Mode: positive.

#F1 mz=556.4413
# INTENSE [over 50%]
133.087 [C6H13O3+]
# MODERATE [15 to 50%]
89.059 [C4H9O2+] 177.112 [C8H17O4+] 169.191 371.225 539.414 [C28H59O9+ (NH3 lost)] 540.409 [C27H58NO9+ (CH4 lost)]
# FAINT [up to 15%]
257.246 125.096 [C8H13O+] 301.272 [C18H37O3+] 93.070 [C7H9+] 221.138 [C10H21O5+] 167.107 [C10H15O2+] 327.207 222.143 147.116 [C11H15+] 283.186 451.370 175.099 117.115 89.108 252.121
ID: Likely formula C28H58O9 ([M+NH4]+, ion C28H62NO9+). Eluted at 393 s.
Chance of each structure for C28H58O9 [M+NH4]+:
Octaethylene glycol monododecyl ether, CCCCCCCCCCCCOCCOCCOCCOCCOCCOCCOCCOCCO (0.47)
other (0.53)

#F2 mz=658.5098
# INTENSE [over 50%]
133.086 [C6H13O3+] 177.111 [C8H17O4+]
# MODERATE [15 to 50%]
89.059 [C4H9O2+] 641.484 [C33H69O11+ (NH3 lost)] 459.283 642.483 [C32H68NO11+ (CH4 lost)] 658.515 [precursor] 134.090 117.091 [C6H13O2+] 227.130 [C15H17NO+•]
# FAINT [up to 15%]
183.212 221.138 [C10H21O5+] 153.089 283.176 [C12H27O7+] 623.424 137.130 189.110 99.118 [C7H15+] 415.245 127.149 [C9H19+] 185.074 225.131
ID: Ion formula probably C33H72NO11+. Eluted at 401 s.

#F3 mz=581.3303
# INTENSE [over 50%]
581.332 [precursor]
# MODERATE [15 to 50%]
393.226 211.093 227.124 [C10H20NaO4+] 437.214 [C21H34NaO8+]
# FAINT [up to 15%]
394.229 579.350 371.243 [C20H35O6+] 105.071 93.068 289.163 [C12H26NaO6+] 127.117 229.125 409.217 232.084 409.668 223.136 293.131 383.205 399.307 [C21H44NaO5+] 207.081 [C15H11O+] 463.250 [C20H40NaO10+]
ID: Ion formula probably C29H50NaO10+. Eluted at 379 s.

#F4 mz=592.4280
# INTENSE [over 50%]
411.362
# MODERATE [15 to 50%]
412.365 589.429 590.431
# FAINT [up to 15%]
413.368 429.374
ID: Ion formula probably C35H59O7+. The selected precursor is its M+1 isotope peak. Eluted at 433 s.

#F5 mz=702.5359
# INTENSE [over 50%]
133.086 [C6H13O3+] 177.112 [C8H17O4+]
# MODERATE [15 to 50%]
89.059 [C4H9O2+] 702.535 [precursor] 183.211 [C13H27+] 685.504 271.263 [C17H35O2+] 221.139 [C10H21O5+] 315.289 [C19H39O3+]
# FAINT [up to 15%]
175.096 [C8H15O4+] 227.130 [C15H17NO+•] 135.101 [C6H15O3+] 503.307 [C22H47O12+] 223.151 245.134 [C19H17+] 85.100 127.147 117.092 [C6H13O2+] 87.042 699.442 686.513 179.139
ID: Likely formula C35H72O12 ([M+NH4]+, ion C35H76NO12+). Eluted at 399 s.
Chance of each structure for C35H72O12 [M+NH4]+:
CCCCCCCCCCCCCOCCOCCOCCOCCOCCOCCOCCOCCOCCOCCOCCO (0.48)
CC(C)CCCCCCCCCCOCCOCCOCCOCCOCCOCCOCCOCCOCCOCCOCCO (0.07)
other (0.45)

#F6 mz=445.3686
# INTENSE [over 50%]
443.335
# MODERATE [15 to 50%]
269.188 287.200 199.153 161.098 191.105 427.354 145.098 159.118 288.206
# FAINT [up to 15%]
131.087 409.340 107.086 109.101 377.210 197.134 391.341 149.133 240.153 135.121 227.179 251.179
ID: Ion formula probably C29H49O3+. A better scan would help confirm this. Much of the strong signal is not assigned to this ion. Eluted at 388 s.

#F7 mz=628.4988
# INTENSE [over 50%]
133.086 [C6H13O3+] 89.060 [C4H9O2+] 177.112 [C8H17O4+]
# MODERATE [15 to 50%]
134.089 285.277 90.062 175.095
# FAINT [up to 15%]
612.475 109.100 611.477 [C32H67O10+ (NH3 lost)] 135.104 329.306 [C20H41O3+] 197.227 [C14H29+] 415.251 265.165 [C12H25O6+] 628.500 [precursor] 97.103 611.427 167.105 149.100 181.079 183.101 [C10H15O3+]
ID: Ion formula probably C32H70NO10+. A better scan would help confirm this. Eluted at 431 s.
Chance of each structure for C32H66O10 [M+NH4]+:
CCCCCCCCCCCCCCOCCOCCOCCOCCOCCOCCOCCOCCOCCO (0.30)
other (0.70)

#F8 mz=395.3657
# INTENSE [over 50%]
145.102 [C11H13+] 159.116 [C12H15+] 147.118 [C11H15+] 395.367 [precursor] 133.102 [C10H13+] 105.071 [C8H9+] 119.086 [C9H11+]
# MODERATE [15 to 50%]
95.086 [C7H11+] 131.085 [C10H11+] 107.085 [C8H11+] 157.102 [C12H13+] 123.118 [C9H15+] 109.101 [C8H13+] 171.115 161.133 [C12H17+] 227.178 [C17H23+] 173.131 117.070 [C9H9+] 199.149 [C15H19+] 185.133 [C14H17+] 213.163 [C16H21+] 144.093 [C11H12+•]
ID: Ion formula probably C29H47+. Eluted at 420 s.
Chance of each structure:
Ikshusterol, CCC(CCC(C)C1CCC2C3C(O)C=C4CC(O)CCC4(C)C3CCC12C)C(C)C as [M+H-2H2O]+ (0.19)
Stigmast-4-ene-3,6-diol, CCC(CCC(C)C1CCC2C3CC(O)C4=CC(O)CCC4(C)C3CCC12C)C(C)C as [M+H-2H2O]+ (0.04)
CCC(CCC(C)C1CCC2C3C=CC4=CC=CCC4(C)C3CCC12C)C(C)C as [M+H]+ (0.04)
other (0.73)

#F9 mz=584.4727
# INTENSE [over 50%]
133.085 [C6H13O3+] 89.060 [C4H9O2+]
# MODERATE [15 to 50%]
177.113 [C8H17O4+] 567.442 285.279 [C18H37O2+] 371.227 [C16H35O9+] 221.139 [C10H21O5+] 329.306 95.085 [C7H11+] 141.166
# FAINT [up to 15%]
97.103 197.228 [C14H29+] 284.180 85.102 [C6H13+] 241.253 [C16H33O+] 327.204 183.101 [C10H15O3+] 193.139 283.175 [C12H27O7+] 467.292 569.450 179.114
ID: [M+NH4]+ of C30H62O9; a weak lead is CCCCCCCCCCCCCCOCCOCCOCCOCCOCCOCCOCCOCCO or something close to it. Eluted at 432 s.
Chance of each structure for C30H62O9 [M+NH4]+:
CCCCCCCCCCCCCCOCCOCCOCCOCCOCCOCCOCCOCCO (0.62)
other (0.38)

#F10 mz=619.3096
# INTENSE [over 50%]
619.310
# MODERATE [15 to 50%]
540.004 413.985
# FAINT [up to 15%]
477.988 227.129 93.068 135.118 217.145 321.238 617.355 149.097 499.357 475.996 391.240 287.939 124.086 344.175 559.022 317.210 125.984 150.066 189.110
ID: By mass alone: 149.097 C10H13O+, 135.118 C10H15+. Eluted at 368 s.

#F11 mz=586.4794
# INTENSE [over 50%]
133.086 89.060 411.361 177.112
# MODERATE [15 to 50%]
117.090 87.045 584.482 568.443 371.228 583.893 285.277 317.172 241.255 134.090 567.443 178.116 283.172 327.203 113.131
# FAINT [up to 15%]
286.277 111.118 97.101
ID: Ion formula probably C30H66NO9+. The selected precursor is its M+2 isotope peak. Eluted at 432 s.

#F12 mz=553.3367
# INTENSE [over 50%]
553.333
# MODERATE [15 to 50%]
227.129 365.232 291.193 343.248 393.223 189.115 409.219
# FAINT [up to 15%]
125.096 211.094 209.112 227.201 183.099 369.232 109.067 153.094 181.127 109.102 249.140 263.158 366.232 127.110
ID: Ion formula probably C28H50NaO9+. This ion alone may not settle the call. Eluted at 375 s.

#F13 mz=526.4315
# INTENSE [over 50%]
133.086 89.060
# MODERATE [15 to 50%]
177.113 509.404 [C27H57O8+ (NH3 lost)] 327.200 [C14H31O8+] 85.099
# FAINT [up to 15%]
183.211 [C13H27+] 328.204 526.432 [precursor] 283.180 510.406 149.133 [C11H17+] 377.322 117.089 135.118 239.149 [C10H23O6+] 282.190 [C12H28NO6+] 329.193 207.137 [C13H19O2+] 291.154 111.119 259.199
ID: Ion formula probably C27H60NO8+. Eluted at 402 s.

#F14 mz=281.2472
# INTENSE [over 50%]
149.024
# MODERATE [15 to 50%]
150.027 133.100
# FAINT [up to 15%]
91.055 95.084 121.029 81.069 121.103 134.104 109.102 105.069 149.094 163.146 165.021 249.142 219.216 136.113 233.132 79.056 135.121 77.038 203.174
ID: Ion formula C18H33O2+; adduct and structure open. A better scan would help confirm this. Much of the strong signal is not assigned to this ion. Eluted at 372 s.

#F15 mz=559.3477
# INTENSE [over 50%]
227.129 [C12H19O4+] 189.112 [C9H17O4+] 371.242 [C20H35O6+] 125.097 [C8H13O+]
# MODERATE [15 to 50%]
107.085 [C8H11+] 171.100 397.224 [C21H33O7+] 415.230 [C21H35O8+] 245.139 [C12H21O5+] 97.101 [C7H13+]
# FAINT [up to 15%]
228.129 190.118 201.150 [C11H21O3+] 283.156 153.089 353.229 398.228 150.097 372.246 119.084 167.108 83.084
ID: Ion formula probably C29H51O10+. Eluted at 379 s.

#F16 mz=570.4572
# INTENSE [over 50%]
133.085 [C6H13O3+]
# MODERATE [15 to 50%]
177.111 [C8H17O4+] 89.060 [C4H9O2+] 553.431 [C29H61O9+ (NH3 lost)] 371.227 [C16H35O9+] 117.091 [C6H13O2+] 554.425 [C28H60NO9+ (CH4 lost)] 372.231
# FAINT [up to 15%]
315.290 570.459 [precursor] 85.101 [C6H13+] 271.263 [C17H35O2+] 184.214 131.069 265.166 [C12H25O6+] 221.137 227.235 327.201 [C14H31O8+] 127.149 [C9H19+] 239.147 99.117 [C7H15+] 134.089
ID: Likely formula C29H60O9 ([M+NH4]+, ion C29H64NO9+). Class: Organooxygen compounds. Eluted at 400 s.
Chance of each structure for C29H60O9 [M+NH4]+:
CCCCCCCCCCCCCOCCOCCOCCOCCOCCOCCOCCOCCO (0.32)
CC(C)CCCCCCCCCCOCCOCCOCCOCCOCCOCCOCCOCCO (0.07)
other (0.61)

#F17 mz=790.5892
# INTENSE [over 50%]
133.086 [C6H13O3+] 177.112 [C8H17O4+] 790.586 [precursor]
# MODERATE [15 to 50%]
89.059 [C4H9O2+] 773.565 [C39H81O14+ (NH3 lost)] 117.091 [C6H13O2+] 774.572 183.210 [C13H27+] 271.263 [C17H35O2+] 315.287 221.137 87.044 [C4H7O2+] 265.165 [C12H25O6+] 127.146
# FAINT [up to 15%]
591.367 223.154 [C10H23O5+] 134.088 775.572 90.063 189.106 787.492 283.173
ID: Likely formula C39H80O14 ([M+NH4]+, ion C39H84NO14+). Eluted at 396 s.
Chance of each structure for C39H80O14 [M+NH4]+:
CCCCCCCCCCCCCOCCOCCOCCOCCOCCOCCOCCOCCOCCOCCOCCOCCOCCO (0.37)
CC(C)CCCCCCCCCCOCCOCCOCCOCCOCCOCCOCCOCCOCCOCCOCCOCCOCCO (0.06)
other (0.57)

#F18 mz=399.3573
# INTENSE [over 50%]
283.262 [C18H35O2+] 296.295 [C19H38NO+]
# MODERATE [15 to 50%]
297.296
# FAINT [up to 15%]
284.266 111.116 121.099
ID: Likely formula C23H46N2O3 ([M+H]+, ion C23H47N2O3+). A better scan would help confirm this. Eluted at 369 s.
Chance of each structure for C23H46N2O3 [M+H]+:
pendecamaine, CCCCCCCCCCCCCCCC(=O)NCCC[N+](C)(C)CC(=O)[O-] (0.41)
other (0.59)

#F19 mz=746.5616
# INTENSE [over 50%]
133.086 [C6H13O3+] 177.112 [C8H17O4+] 89.059 [C4H9O2+]
# MODERATE [15 to 50%]
746.561 [precursor] 729.533 [C37H77O13+ (NH3 lost)] 117.090 265.163 [C12H25O6+] 183.212 221.139 [C10H21O5+] 271.263 [C17H35O2+] 227.128 [C12H19O4+] 315.289 [C19H39O3+]
# FAINT [up to 15%]
113.133 [C8H17+] 127.150 85.102 [C6H13+] 730.537 131.071 [C6H11O3+] 547.330 [C24H51O13+] 272.266 97.101 [C7H13+] 384.211 83.086 [C6H11+]
ID: Ion formula probably C37H80NO13+. Eluted at 398 s.
Chance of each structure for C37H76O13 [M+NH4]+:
CCCCCCCCCCCCCOCCOCCOCCOCCOCCOCCOCCOCCOCCOCCOCCOCCO (0.28)
CC(C)CCCCCCCCCCOCCOCCOCCOCCOCCOCCOCCOCCOCCOCCOCCOCCO (0.04)
CCCCCCC(CCCCC)COCCOCCOCCOCCOCCOCCOCCOCCOCCOCCOCCOCCO (0.03)
other (0.65)

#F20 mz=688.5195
# INTENSE [over 50%]
133.085 [C6H13O3+]
# MODERATE [15 to 50%]
177.113 [C8H17O4+] 89.060 [C4H9O2+] 589.427 671.490 [C34H71O12+ (NH3 lost)] 227.128 [C12H19O4+] 181.121 [C11H17O2+] 257.245 125.096 [C8H13O+] 503.297 213.220 301.282
# FAINT [up to 15%]
147.119 157.106 257.152 688.524 [precursor] 117.092 [C6H13O2+] 391.112 127.108 359.236 [C26H31O+] 135.102 [C6H15O3+] 175.096 [C8H15O4+]
ID: Likely formula C34H70O12 ([M+NH4]+, ion C34H74NO12+). Class: Organooxygen compounds. Eluted at 391 s.
Chance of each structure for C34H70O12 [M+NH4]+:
CCCCCCCCCCCCOCCOCCOCCOCCOCCOCCOCCOCCOCCOCCOCCO (0.19)
CCCCCCCCCOCCOCCOCCOCCOCCOCCOCCOCCOCCOCCOCCOCCC (0.09)
CCCCCCOCCOCCOCCOCCOCCOCCOCCOCCOCCOCCOCCOCCCCCC (0.05)
CCCCCCCCCCOCCOCCOCCOCCOCCOCCOCCOCCOCCOCCOCCOCC (0.05)
CCCCCCCOCCOCCOCCOCCOCCOCCOCCOCCOCCOCCOCCOCCCCC (0.05)
other (0.57)

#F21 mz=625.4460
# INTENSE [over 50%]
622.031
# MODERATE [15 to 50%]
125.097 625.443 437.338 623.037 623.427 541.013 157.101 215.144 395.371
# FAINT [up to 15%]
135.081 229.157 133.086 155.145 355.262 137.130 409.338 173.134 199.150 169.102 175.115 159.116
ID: By mass alone: 169.102 C13H13+, 159.116 C12H15+, 157.101 C12H13+, 135.081 C9H11O+, 125.097 C8H13O+. Eluted at 426 s.

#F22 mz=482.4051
# INTENSE [over 50%]
133.086 283.175 [C12H27O7+] 89.060
# MODERATE [15 to 50%]
177.112 465.378 [C25H53O7+ (NH3 lost)] 111.081 [C7H11O+]
# FAINT [up to 15%]
87.043 189.125 195.125 [C11H17NO2+•] 271.258 127.148 [C9H19+] 259.244 377.324 [C21H45O5+] 121.104 221.137 242.064 311.254 95.037 117.090 [C6H13O2+] 97.103 135.081 [C9H11O+] 204.092
ID: Likely formula C25H52O7 ([M+NH4]+, ion C25H56NO7+). A better scan would help confirm this. Eluted at 401 s.
Chance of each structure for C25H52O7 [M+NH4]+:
CCCCCCCCCCCCCOCCOCCOCCOCCOCCOCCO (0.30)
CC(C)CCCCCCCCCCOCCOCCOCCOCCOCCOCCO (0.11)
other (0.59)

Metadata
Species: Homo sapiens
Instrument: maXis
Time: lab visit
Clinical group: transplant recipients, chronic illness
Method: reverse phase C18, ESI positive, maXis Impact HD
Material: hand skin swab
Extract: methanol 100%
Side: Right
Treatment: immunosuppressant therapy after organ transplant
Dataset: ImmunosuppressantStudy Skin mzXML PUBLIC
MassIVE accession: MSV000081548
